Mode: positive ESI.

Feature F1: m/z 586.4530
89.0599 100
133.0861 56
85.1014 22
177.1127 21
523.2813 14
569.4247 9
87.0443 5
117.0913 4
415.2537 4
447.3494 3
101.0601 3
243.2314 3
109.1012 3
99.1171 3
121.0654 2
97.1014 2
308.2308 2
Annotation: Tentatively CCCCCCCCCCCOCCOCCOCCOCCOCCOCCOCCOCCOCCO or a related isomer (C29H60O10, [M+NH4]+). Likely class: Organooxygen compounds. tR 635 s.
Structure candidates for C29H60O10 [M+NH4]+, most likely first: CCCCCCCCCCCOCCOCCOCCOCCOCCOCCOCCOCCOCCO (0.69); other (0.31)
Assigned peaks: 85.1014 C6H13+; 87.0443 C4H7O2+; 89.0599 C4H9O2+; 117.0913 C6H13O2+; 133.0861 C6H13O3+; 177.1127 C8H17O4+; 415.2537 C18H39O10+; 569.4247 C29H61O10+

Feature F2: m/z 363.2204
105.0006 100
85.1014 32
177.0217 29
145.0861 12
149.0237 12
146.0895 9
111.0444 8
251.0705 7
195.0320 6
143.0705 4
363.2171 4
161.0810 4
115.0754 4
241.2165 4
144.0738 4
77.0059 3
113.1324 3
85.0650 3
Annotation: Likely formula C18H34O5S ([M+H]+, ion C18H35O5S+). tR 627 s.
Assigned peaks: 85.1014 C6H13+; 105.0006 C3H5O2S+; 111.0444 C6H7O2+; 143.0705 C7H11O3+; 145.0861 C7H13O3+; 161.0810 C7H13O4+; 177.0217 C6H9O4S+; 195.0320 C6H11O5S+; 363.2171 C18H35O5S+ precursor

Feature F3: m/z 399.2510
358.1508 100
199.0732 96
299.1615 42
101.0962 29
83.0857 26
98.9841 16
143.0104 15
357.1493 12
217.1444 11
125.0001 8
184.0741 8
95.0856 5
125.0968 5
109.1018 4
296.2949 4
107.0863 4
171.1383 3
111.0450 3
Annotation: [M+H]+ of C18H39O7P, probably Tri(butoxyethyl)phosphate, CCCCOCCOP(=O)(OCCOCCCC)OCCOCCCC. Likely class: Organic phosphoric acids and derivatives. tR 632 s.
Structure candidates for C18H39O7P [M+H]+, most likely first: Tri(butoxyethyl)phosphate, CCCCOCCOP(=O)(OCCOCCCC)OCCOCCCC (0.89); other (0.11)
Assigned peaks: 83.0857 C6H11+; 95.0856 C7H11+; 98.9841 H4O4P+; 101.0962 C6H13O+ (*CCOCCCC); 109.1018 C8H13+; 125.0001 C2H6O4P+; 125.0968 C8H13O+; 143.0104 C2H8O5P+; 199.0732 C6H16O5P+; 217.1444 C11H21O4+; 299.1615 C12H28O6P+ (*OP(=O)(OCCOCCCC)OCCOCCCC)

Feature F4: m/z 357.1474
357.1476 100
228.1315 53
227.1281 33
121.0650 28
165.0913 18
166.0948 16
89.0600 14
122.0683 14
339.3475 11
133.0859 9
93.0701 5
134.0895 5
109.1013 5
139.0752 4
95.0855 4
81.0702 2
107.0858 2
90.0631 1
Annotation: Low-mass fragments fit 133.0859 C6H13O3+, 121.0650 C8H9O+, 109.1013 C8H13+, 95.0855 C7H11+, 93.0701 C7H9+, 89.0600 C4H9O2+. Possible markers: 133.0859 (polyethylene glycol unit), 89.0600 (polyethylene glycol unit). No confident formula. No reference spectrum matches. tR 627 s.

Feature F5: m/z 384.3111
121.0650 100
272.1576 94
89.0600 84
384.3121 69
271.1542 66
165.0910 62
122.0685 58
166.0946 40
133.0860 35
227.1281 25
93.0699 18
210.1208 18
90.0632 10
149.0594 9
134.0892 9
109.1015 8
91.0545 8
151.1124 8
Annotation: Likely formula C22H38O4 ([M+NH4]+, ion C22H42NO4+). tR 626 s.
Assigned peaks: 91.0545 C7H7+; 93.0699 C7H9+; 109.1015 C8H13+; 121.0650 C8H9O+; 149.0594 C9H9O2+; 151.1124 C10H15O+; 165.0910 C10H13O2+; 227.1281 C12H19O4+; 384.3121 C22H42NO4+ precursor

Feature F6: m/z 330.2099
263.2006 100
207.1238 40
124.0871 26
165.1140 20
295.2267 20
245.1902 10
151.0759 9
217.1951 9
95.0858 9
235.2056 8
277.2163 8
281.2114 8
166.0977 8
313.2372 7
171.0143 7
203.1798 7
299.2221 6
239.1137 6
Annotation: Best ion formula, uncertain: C17H32NO3S+. A better scan would help confirm this. tR 634 s.

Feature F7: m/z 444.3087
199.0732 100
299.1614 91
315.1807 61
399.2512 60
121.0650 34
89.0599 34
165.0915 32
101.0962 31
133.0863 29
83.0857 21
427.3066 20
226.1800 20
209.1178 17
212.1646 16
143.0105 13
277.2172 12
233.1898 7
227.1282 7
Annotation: Best ion formula, uncertain: C20H47NO7P+. A better scan would help confirm this. tR 627 s.
Assigned peaks: 83.0857 C6H11+; 89.0599 C4H9O2+; 101.0962 C6H13O+; 121.0650 C8H9O+; 133.0863 C6H13O3+; 143.0105 C2H8O5P+; 165.0915 C10H13O2+; 199.0732 C6H16O5P+; 209.1178 C12H17O3+; 212.1646 C12H22NO2+; 226.1800 C13H24NO2+; 227.1282 C12H19O4+; 233.1898 C16H25O+; 277.2172 C18H29O2+; 299.1614 C12H28O6P+; 399.2512 C18H40O7P+

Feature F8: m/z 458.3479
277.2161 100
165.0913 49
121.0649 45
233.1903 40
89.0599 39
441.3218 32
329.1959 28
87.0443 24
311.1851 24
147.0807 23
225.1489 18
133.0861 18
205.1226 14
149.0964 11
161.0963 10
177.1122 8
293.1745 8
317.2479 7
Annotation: Likely formula C25H44O6 ([M+NH4]+, ion C25H48NO6+). tR 634 s.
Assigned peaks: 87.0443 C4H7O2+; 121.0649 C8H9O+; 147.0807 C10H11O+; 149.0964 C10H13O+; 161.0963 C11H13O+; 165.0913 C10H13O2+; 205.1226 C13H17O2+; 225.1489 C13H21O3+; 233.1903 C16H25O+; 329.1959 C17H29O6+; 441.3218 C25H45O6+

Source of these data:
Instrument: Q-Exactive
Run type: blank
Method: Q-Exactive LC-MS/MS
Dataset: DOM Scripps Pier - 02162016
